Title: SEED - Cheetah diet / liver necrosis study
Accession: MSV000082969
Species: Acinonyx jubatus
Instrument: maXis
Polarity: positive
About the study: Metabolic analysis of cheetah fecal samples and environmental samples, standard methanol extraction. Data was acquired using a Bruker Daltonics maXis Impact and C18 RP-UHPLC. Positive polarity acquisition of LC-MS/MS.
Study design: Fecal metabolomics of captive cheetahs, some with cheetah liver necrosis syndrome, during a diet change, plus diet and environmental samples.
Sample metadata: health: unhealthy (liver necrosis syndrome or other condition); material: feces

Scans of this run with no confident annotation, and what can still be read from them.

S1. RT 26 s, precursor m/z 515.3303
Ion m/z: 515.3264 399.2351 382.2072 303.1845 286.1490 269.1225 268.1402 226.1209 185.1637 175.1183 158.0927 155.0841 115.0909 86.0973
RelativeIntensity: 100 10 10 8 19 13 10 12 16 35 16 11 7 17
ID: By mass alone: 158.0927 C6H12N3O2+.

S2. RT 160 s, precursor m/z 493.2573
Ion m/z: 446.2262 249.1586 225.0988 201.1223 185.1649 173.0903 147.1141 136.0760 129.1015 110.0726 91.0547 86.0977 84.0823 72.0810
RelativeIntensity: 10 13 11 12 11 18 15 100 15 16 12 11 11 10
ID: By mass alone: 136.0760 C8H10NO+, 91.0547 C7H7+, 72.0810 C4H10N+. Often a marker: 136.0760 (tyrosine immonium); isomers are possible.

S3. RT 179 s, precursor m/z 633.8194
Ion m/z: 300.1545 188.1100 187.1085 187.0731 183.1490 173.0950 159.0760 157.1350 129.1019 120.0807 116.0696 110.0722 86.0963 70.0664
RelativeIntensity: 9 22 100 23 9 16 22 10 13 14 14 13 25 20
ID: By mass alone: 120.0807 C8H10N+, 86.0963 C5H12N+. Often a marker: 86.0963 (leucine or isoleucine immonium); isomers are possible.

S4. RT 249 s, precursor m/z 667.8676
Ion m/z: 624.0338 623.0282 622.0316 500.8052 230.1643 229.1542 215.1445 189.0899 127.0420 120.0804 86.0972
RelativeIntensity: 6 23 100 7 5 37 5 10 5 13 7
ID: By mass alone: 120.0804 C8H10N+, 86.0972 C5H12N+.

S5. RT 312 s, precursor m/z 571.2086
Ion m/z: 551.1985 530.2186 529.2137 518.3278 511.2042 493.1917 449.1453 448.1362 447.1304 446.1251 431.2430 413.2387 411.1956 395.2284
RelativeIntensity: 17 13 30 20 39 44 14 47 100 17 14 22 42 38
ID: Unknown.
